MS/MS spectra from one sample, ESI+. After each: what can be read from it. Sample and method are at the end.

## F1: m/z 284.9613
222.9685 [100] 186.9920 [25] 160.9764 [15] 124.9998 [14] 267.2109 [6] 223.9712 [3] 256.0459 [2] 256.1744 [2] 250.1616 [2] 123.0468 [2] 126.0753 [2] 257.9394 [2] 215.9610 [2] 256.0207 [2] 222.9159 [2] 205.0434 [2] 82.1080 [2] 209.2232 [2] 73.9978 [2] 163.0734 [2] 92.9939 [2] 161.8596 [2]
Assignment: Tentative composition C6H13Cl3O4P+. The call may need more than this one scan. (p = 0.82). Eluted at 1553 s.
Possible structures for C6H12Cl3O4P [M+H]+ (probability): Tris(2-chloroethyl) phosphate, O=P(OCCCl)(OCCCl)OCCCl, p=51%; not listed, p=49%

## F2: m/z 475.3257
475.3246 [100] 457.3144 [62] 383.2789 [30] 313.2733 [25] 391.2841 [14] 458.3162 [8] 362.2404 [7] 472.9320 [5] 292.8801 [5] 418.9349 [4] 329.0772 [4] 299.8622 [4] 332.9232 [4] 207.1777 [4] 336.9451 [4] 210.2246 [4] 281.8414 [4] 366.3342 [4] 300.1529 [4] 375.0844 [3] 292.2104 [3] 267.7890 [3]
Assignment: Precursor loses H2O to 457.3144, C6H10O5 to 313.2733. Ranked ion formulas (unconfirmed): C24H44N4NaO4+ (score 0.19, explains 52%). Eluted at 1556 s.

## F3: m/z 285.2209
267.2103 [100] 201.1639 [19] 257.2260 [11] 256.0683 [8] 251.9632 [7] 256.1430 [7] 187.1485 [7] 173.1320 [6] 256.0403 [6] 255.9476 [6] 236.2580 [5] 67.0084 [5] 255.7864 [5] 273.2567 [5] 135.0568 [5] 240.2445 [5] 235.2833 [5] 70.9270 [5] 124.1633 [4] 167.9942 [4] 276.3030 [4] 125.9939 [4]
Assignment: Precursor loses H2O to 267.2103, CO to 257.2260. Ranked ion formulas (unconfirmed): C20H29O+ (score 0.91, explains 39%). Under C20H29O+: fragments: 267.2103 C20H27+, 257.2260 C19H29+, 201.1639 C15H21+, 187.1485 C14H19+, 173.1320 C13H17+. Eluted at 1578 s.

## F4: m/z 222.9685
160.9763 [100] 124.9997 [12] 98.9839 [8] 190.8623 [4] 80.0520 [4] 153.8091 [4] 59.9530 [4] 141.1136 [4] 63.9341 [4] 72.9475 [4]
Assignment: Tentative composition C4H10Cl2O4P+. Class: Organic phosphoric acids and derivatives. Possibly formed in the source. (p = 0.71). Eluted at 1643 s.

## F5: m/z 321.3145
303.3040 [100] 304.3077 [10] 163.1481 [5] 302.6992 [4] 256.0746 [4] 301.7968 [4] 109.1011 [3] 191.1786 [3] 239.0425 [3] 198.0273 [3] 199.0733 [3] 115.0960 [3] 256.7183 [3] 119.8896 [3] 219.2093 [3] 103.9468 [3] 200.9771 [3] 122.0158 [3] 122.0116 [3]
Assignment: Precursor loses H2O to 303.3040. Ranked ion formulas (unconfirmed): C22H41O+ (score 0.84, explains 33%). Under C22H41O+: peaks explained: 303.3040 C22H39+, 163.1481 C12H19+. Eluted at 1676 s.

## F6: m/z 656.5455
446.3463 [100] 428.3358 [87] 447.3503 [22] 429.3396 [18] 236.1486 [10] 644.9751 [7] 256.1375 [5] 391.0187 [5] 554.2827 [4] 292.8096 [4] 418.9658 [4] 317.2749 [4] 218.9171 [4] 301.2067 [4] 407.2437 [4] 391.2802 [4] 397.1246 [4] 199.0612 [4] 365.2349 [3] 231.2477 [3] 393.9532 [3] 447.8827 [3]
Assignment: Ranked ion formulas (unconfirmed): C38H74NO7+ (score 0.30, explains 36%). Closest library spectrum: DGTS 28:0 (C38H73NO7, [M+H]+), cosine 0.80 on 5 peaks; too weak to name it. Eluted at 1917 s.

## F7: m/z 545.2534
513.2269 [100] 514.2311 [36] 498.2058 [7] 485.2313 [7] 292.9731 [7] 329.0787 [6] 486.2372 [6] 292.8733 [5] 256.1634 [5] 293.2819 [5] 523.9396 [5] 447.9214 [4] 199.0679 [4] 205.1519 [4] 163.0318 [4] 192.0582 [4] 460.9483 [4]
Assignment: Tentative composition C34H33N4O3+. Eluted at 1973 s.

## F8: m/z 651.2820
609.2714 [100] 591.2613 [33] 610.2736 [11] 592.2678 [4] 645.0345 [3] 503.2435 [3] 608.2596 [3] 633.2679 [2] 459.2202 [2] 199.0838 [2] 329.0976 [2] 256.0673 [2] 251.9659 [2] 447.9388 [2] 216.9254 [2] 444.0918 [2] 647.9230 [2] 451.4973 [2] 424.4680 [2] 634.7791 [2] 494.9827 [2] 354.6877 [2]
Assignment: Precursor loses C2H2O to 609.2714, C2H4O2 to 591.2613. Eluted at 2256 s.

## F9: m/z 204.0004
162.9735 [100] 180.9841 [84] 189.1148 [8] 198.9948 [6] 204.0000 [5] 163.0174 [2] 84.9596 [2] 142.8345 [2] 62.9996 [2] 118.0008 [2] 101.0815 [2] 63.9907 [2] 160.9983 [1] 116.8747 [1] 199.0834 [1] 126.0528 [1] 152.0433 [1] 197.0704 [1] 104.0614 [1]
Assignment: Reads as inorganic or metal-containing ion. (p = 0.80). Eluted at 2350 s.

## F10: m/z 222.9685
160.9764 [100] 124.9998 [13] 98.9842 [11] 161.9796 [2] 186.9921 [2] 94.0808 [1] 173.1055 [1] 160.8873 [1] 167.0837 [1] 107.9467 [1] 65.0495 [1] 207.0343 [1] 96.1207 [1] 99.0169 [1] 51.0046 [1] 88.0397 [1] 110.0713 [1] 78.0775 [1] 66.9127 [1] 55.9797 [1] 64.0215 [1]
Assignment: Tentative composition C4H10Cl2O4P+. Class: Organic phosphoric acids and derivatives. Possibly formed in the source. (p = 0.71). Eluted at 2753 s.

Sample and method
Organism or sample type: Palmaria palmata
MS platform: LTQ Orbitrap
Sample: extract: ethyl acetate; material: seaweed tissue extract
Project: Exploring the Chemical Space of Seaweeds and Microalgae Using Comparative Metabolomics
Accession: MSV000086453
